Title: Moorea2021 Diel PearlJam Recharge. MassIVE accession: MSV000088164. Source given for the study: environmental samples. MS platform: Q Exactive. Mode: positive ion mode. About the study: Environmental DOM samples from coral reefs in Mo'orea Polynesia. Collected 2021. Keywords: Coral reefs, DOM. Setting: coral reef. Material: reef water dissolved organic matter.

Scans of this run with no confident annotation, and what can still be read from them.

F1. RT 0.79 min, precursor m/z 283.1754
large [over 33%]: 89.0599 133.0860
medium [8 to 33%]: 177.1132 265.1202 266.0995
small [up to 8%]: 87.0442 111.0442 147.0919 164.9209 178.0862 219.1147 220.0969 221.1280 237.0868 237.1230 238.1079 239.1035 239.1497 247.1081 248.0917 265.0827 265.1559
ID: Small ions: 133.0860 C6H13O3+, 89.0599 C4H9O2+. Formula candidates: C12H27O7+ (score 0.25, explains 36%). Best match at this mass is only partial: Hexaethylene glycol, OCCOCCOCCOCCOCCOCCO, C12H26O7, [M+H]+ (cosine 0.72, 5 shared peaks).

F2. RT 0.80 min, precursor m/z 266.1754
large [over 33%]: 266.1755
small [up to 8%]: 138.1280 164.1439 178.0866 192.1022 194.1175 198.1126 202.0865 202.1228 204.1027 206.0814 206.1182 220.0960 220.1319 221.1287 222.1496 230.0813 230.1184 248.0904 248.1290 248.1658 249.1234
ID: Mass differences fit H2O to 248.1658, C5H8 to 198.1126. Small ions: 164.1439 C11H18N+, 138.1280 C9H16N+. No confident formula. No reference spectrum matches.

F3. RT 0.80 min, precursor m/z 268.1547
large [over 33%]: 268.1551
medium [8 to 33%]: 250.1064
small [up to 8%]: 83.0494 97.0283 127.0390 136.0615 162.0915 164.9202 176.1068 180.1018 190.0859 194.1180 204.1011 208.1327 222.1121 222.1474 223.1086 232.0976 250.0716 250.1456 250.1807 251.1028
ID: Mass differences fit C2H6O to 222.1121, C2H4O2 to 208.1327. Main product ions: 222.1121 C12H16NO3+, 208.1327 C12H18NO2+, 136.0615 C4H10NO4+. Likely formula C14H21NO4 ([M+H]+, ion C14H22NO4+).

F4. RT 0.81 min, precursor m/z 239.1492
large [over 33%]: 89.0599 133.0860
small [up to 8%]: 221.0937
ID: Likely pentaethylene glycol, OCCOCCOCCOCCOCCO or a close isomer (C10H22O6, [M+H]+).
Structure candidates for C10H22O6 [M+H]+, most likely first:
- 0.42 pentaethylene glycol, OCCOCCOCCOCCOCCO
- 0.58 not listed

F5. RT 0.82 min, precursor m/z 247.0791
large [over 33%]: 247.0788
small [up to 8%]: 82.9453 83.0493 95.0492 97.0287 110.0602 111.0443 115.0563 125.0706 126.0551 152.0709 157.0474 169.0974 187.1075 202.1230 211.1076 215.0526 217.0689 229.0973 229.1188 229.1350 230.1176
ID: Mass differences fit CH2O to 217.0689, CH4O to 215.0526. Best ion formula, uncertain: C8H16NaO7+. This scan alone may not settle the call.

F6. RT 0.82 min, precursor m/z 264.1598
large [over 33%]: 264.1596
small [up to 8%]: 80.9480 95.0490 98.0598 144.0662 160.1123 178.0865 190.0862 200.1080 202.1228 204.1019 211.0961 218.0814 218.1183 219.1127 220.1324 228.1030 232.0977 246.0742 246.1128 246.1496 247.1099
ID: Mass differences fit H2O to 246.1496, C2H6O to 218.1183. Fragment formulas: 246.1496 C15H20NO2+, 218.1183 C13H16NO2+, 204.1019 C12H14NO2+, 144.0662 C6H10NO3+. Best ion formula, uncertain: C15H22NO3+.

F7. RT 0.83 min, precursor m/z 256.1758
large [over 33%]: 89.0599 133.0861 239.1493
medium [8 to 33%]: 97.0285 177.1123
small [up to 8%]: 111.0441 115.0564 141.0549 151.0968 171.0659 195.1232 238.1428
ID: Mass differences fit NH3 to 239.1493. Main product ions: 239.1493 C10H23O6+, 177.1123 C8H17O4+, 151.0968 C6H15O4+, 133.0861 C6H13O3+, 97.0285 C5H5O2+, 89.0599 C4H9O2+. Likely pentaethylene glycol, OCCOCCOCCOCCOCCO (C10H22O6, [M+NH4]+). Likely class: Organooxygen compounds.
Structure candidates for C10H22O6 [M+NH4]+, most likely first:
- 0.90 pentaethylene glycol, OCCOCCOCCOCCOCCO
- 0.10 not listed

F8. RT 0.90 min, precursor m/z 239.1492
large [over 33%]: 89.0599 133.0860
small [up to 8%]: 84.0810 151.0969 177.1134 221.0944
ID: Assigned ions: 133.0860 C6H13O3+, 89.0599 C4H9O2+. Likely pentaethylene glycol, OCCOCCOCCOCCOCCO or a close isomer (C10H22O6, [M+H]+). Likely class: Organooxygen compounds.
Structure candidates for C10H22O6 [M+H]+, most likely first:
- 0.42 pentaethylene glycol, OCCOCCOCCOCCOCCO
- 0.58 not listed

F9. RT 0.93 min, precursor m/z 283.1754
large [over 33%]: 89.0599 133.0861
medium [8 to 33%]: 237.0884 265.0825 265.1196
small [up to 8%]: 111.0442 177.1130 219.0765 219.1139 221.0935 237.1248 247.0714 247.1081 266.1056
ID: Small ions: 133.0861 C6H13O3+, 89.0599 C4H9O2+. Formula candidates: C12H27O7+ (score 0.22, explains 37%). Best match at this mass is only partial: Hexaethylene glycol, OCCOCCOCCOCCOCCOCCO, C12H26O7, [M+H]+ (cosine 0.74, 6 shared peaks).

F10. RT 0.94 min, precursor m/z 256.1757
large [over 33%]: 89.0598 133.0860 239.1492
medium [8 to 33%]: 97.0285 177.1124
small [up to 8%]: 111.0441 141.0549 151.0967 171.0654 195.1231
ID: Mass differences fit NH3 to 239.1492. Peaks explained: 239.1492 C10H23O6+, 89.0598 C4H9O2+. Likely pentaethylene glycol, OCCOCCOCCOCCOCCO (C10H22O6, [M+NH4]+). Likely class: Organooxygen compounds.
Structure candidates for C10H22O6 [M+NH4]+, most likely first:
- 0.90 pentaethylene glycol, OCCOCCOCCOCCOCCO
- 0.10 not listed

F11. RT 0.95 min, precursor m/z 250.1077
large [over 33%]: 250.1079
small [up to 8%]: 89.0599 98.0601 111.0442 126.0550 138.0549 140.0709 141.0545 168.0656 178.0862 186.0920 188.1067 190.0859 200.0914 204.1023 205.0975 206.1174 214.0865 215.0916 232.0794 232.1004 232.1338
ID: Mass differences fit 2 H2O to 214.0865, CO2 to 206.1174, CH2O2 to 204.1023, C2H4O2 to 190.0859. Assigned ions: 206.1174 C12H16NO2+, 204.1023 C12H14NO2+, 188.1067 C12H14NO+, 140.0709 C7H10NO2+, 126.0550 C6H8NO2+, 89.0599 C4H9O2+. Composition C13H16NO4+; not identified further.

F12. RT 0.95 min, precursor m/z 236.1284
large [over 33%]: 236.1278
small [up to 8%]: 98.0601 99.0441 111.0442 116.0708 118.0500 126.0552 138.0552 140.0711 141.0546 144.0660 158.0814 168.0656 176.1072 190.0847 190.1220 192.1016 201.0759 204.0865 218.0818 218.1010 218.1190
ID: Mass differences fit H2O to 218.1190, CH2O2 to 190.1220, C2H4O2 to 176.1072, C6H6 to 158.0814. Fragment formulas: 192.1016 C11H14NO2+, 126.0552 C6H8NO2+, 111.0442 C6H7O2+. Composition C13H18NO3+; not identified further.

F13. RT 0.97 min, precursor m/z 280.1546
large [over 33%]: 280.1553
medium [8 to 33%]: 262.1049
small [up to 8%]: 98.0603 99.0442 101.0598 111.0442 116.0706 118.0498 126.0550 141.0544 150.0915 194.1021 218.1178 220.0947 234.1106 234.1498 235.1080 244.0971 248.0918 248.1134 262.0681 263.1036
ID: Mass differences fit CH2O2 to 234.1498. Peaks explained: 218.1178 C13H16NO2+, 126.0550 C6H8NO2+, 118.0498 C4H8NO3+, 111.0442 C6H7O2+, 99.0442 C5H7O2+, 98.0603 C5H8NO+. Best ion formula, uncertain: C15H22NO4+.

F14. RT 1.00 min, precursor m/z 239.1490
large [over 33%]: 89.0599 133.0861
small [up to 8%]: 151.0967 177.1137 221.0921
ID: Peaks explained: 133.0861 C6H13O3+, 89.0599 C4H9O2+. Likely pentaethylene glycol, OCCOCCOCCOCCOCCO or a close isomer (C10H22O6, [M+H]+). Likely class: Organooxygen compounds.
Structure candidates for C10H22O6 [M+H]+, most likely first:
- 0.42 pentaethylene glycol, OCCOCCOCCOCCOCCO
- 0.58 not listed

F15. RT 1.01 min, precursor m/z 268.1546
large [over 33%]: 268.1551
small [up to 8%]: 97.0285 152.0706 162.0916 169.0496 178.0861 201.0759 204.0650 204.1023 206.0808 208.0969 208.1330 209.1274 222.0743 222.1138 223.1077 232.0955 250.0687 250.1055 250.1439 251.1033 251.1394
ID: Mass differences fit H2O to 250.1439, C2H6O to 222.1138, C2H4O2 to 208.1330. Fragment formulas: 250.1439 C14H20NO3+, 208.1330 C12H18NO2+, 204.1023 C12H14NO2+, 97.0285 C5H5O2+. Best ion formula, uncertain: C14H22NO4+.

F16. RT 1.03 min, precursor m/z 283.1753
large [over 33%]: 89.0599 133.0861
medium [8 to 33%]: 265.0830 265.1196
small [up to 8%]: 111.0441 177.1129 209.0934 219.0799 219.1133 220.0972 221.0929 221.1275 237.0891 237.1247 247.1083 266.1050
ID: Small ions: 133.0861 C6H13O3+, 89.0599 C4H9O2+. Formula candidates: C12H27O7+ (score 0.20, explains 34%). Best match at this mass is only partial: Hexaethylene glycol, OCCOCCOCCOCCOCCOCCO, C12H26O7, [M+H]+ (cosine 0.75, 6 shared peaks).

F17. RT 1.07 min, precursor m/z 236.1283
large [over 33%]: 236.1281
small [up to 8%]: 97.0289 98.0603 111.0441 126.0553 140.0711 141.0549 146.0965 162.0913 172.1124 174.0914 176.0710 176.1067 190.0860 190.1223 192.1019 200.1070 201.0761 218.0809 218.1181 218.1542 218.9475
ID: Mass differences fit H2O to 218.1181, CH2O2 to 190.1223, C2H6O to 190.0860, C2H4O2 to 176.1067. Peaks explained: 218.1181 C13H16NO2+, 192.1019 C11H14NO2+. Likely formula C13H17NO3 ([M+H]+, ion C13H18NO3+).
Structure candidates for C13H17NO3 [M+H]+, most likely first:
- 0.16 Virosine B, O=C1C=C2CC3C(O)CC2(O1)C1CCCCN31
- 0.04 O=C1C=C2CC(O)C3CC2(O1)C1CCCCN31
- 0.03 O=C1C=C2C(O)CC3CC2(O1)C1CCCCN31
- 0.77 not listed

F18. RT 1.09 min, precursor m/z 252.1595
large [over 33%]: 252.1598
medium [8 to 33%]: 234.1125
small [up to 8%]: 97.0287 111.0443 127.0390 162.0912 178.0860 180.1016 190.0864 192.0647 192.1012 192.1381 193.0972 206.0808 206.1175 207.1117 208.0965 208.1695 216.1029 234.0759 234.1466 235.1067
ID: Mass differences fit CO2 to 208.1695, C2H6O to 206.1175, C2H4O2 to 192.1381. Best ion formula, uncertain: C14H22NO3+.

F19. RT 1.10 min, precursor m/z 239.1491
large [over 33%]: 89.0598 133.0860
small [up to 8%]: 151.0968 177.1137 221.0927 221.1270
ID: Main product ions: 133.0860 C6H13O3+, 89.0598 C4H9O2+. Likely pentaethylene glycol, OCCOCCOCCOCCOCCO or a close isomer (C10H22O6, [M+H]+).
Structure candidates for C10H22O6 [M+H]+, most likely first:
- 0.42 pentaethylene glycol, OCCOCCOCCOCCOCCO
- 0.58 not listed

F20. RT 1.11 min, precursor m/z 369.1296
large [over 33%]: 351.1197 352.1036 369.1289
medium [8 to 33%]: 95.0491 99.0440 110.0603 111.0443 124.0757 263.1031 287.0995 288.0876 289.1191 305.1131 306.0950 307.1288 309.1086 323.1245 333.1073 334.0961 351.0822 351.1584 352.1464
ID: Mass differences fit NH3 to 352.1036, H2O to 351.1197, CH2O2 to 323.1245, CH2O2 + H2O to 305.1131. Small ions: 124.0757 C7H10NO+, 111.0443 C6H7O2+, 110.0603 C6H8NO+, 99.0440 C5H7O2+, 95.0491 C6H7O+. No confident formula. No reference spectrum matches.

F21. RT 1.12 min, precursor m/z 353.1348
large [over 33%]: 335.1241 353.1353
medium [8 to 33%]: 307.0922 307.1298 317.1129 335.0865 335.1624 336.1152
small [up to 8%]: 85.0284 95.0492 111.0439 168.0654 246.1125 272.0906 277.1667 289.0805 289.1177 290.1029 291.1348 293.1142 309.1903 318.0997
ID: Mass differences fit H2O to 335.1241, 2 H2O to 317.1129, CH2O2 to 307.1298, C2H6O to 307.0922. Assigned ions: 335.1241 C16H19N2O6+, 317.1129 C16H17N2O5+, 307.1298 C15H19N2O5+, 307.0922 C14H15N2O6+, 290.1029 C15H16NO5+, 289.1177 C15H17N2O4+. Best ion formula, uncertain: C16H21N2O7+.

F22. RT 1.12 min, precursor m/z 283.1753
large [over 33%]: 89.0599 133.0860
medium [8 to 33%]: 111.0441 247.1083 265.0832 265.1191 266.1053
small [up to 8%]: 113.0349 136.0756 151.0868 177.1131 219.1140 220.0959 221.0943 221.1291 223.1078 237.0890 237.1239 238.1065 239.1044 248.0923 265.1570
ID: Small ions: 151.0868 C8H11N2O+, 133.0860 C6H13O3+, 89.0599 C4H9O2+. Formula candidates: C12H27O7+ (score 0.21, explains 33%). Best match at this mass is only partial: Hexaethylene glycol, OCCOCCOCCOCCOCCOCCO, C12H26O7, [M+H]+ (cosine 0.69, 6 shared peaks).
